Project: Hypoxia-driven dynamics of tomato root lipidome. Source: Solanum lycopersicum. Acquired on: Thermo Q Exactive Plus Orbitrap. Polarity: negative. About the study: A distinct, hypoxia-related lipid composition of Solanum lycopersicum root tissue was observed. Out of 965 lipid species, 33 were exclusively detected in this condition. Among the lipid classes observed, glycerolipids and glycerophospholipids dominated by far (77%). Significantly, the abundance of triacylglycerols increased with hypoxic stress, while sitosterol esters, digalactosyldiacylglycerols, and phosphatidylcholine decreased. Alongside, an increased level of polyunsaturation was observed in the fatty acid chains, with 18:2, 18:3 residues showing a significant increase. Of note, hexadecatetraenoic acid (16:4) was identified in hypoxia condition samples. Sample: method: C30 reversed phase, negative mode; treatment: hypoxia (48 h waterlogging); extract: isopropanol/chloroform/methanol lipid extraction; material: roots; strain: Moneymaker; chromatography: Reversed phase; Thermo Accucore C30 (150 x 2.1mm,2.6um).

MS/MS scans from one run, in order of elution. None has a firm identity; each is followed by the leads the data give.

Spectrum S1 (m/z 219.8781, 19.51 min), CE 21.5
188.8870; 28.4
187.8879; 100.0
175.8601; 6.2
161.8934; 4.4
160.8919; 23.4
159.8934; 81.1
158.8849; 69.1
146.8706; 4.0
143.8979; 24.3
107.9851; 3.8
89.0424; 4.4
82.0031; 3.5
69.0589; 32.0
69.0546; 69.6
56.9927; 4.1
Likely inorganic or metal-containing ion.

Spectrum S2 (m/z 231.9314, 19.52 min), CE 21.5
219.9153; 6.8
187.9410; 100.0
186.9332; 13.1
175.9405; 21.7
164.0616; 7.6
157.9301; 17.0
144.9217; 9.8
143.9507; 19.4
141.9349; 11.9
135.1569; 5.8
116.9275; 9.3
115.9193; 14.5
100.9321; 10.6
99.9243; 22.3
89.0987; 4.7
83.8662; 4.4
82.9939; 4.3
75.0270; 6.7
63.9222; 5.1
Likely inorganic or metal-containing ion.

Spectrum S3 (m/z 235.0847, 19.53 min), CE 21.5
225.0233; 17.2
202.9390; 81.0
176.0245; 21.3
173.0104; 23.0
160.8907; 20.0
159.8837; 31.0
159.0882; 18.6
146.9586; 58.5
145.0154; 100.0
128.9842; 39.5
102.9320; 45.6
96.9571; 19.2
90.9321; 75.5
Likely inorganic or metal-containing ion. This scan alone may not settle the call.

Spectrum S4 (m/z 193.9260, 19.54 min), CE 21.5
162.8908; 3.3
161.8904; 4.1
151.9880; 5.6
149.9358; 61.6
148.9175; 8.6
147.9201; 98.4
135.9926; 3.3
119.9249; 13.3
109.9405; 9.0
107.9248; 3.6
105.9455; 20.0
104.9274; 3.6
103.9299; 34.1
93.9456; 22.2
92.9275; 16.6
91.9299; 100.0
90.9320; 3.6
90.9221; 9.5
Likely inorganic or metal-containing ion.

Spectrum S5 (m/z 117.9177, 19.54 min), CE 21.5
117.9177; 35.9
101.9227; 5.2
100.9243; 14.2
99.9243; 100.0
Likely inorganic or metal-containing ion. This scan alone may not settle the call. The spectrum may be mixed.

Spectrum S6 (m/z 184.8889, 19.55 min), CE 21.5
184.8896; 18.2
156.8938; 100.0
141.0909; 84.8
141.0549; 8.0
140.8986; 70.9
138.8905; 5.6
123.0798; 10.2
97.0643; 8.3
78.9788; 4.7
Precursor loses CO to 156.8938, CO2 to 140.8986. The spectrum may be mixed.

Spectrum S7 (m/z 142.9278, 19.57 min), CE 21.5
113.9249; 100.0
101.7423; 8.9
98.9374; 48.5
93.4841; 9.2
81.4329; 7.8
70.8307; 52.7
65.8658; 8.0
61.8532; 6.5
Likely inorganic or metal-containing ion. This scan alone may not settle the call.

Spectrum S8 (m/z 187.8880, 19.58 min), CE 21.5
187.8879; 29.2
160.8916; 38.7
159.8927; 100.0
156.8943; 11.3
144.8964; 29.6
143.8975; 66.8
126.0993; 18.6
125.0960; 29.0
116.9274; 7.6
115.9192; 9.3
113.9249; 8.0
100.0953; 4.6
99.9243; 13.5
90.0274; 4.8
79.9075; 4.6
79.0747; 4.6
Likely inorganic or metal-containing ion.

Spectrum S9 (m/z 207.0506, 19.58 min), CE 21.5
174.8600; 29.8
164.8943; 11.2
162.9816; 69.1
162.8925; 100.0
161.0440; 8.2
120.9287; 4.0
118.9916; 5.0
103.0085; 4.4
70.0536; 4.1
Likely inorganic or metal-containing ion. The spectrum may be mixed.

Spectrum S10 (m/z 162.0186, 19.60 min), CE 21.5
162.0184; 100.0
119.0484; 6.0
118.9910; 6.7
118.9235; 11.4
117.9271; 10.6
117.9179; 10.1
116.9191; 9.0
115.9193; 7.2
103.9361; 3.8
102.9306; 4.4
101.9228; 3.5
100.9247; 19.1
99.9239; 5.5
Likely inorganic or metal-containing ion. The spectrum may be mixed.

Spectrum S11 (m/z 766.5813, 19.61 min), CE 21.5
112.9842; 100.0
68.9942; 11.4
Tentative composition C42H81NNaO9-. Another ion of the same compound would help confirm this.

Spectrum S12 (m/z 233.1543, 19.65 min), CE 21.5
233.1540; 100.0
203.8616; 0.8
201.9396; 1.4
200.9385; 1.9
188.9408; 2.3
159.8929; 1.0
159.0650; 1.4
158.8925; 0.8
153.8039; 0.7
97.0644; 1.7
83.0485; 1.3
Likely inorganic or metal-containing ion. This scan alone may not settle the call.

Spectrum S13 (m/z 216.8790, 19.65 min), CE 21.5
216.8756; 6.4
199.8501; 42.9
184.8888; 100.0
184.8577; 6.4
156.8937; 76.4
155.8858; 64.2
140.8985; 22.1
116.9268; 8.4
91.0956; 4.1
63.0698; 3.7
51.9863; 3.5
Likely inorganic or metal-containing ion.

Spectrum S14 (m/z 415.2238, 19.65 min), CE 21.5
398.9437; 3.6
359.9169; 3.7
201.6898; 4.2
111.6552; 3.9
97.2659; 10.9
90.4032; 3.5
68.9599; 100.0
Tentative composition C23H31N2O5-. Some main peaks are unassigned, so the spectrum may be mixed.

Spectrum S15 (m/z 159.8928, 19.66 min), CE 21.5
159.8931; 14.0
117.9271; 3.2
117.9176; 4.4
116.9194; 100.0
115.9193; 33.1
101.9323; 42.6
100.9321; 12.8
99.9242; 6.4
Likely inorganic or metal-containing ion. The spectrum may be mixed.

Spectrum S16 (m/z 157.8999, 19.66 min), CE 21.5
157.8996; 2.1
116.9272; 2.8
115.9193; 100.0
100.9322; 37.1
Likely inorganic or metal-containing ion.

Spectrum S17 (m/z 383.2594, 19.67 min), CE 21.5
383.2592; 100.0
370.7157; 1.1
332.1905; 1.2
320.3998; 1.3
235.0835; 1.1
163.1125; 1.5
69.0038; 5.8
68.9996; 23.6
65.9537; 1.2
Ion formula C25H35O3-; adduct and structure open. This scan alone may not settle the call.

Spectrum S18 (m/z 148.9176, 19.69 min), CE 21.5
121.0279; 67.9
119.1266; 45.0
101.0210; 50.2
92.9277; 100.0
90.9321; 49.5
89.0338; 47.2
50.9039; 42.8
Likely inorganic or metal-containing ion. This scan alone may not settle the call. The spectrum may be mixed.

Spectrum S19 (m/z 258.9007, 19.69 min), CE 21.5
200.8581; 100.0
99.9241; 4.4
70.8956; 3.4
Likely inorganic or metal-containing ion. This scan alone may not settle the call.
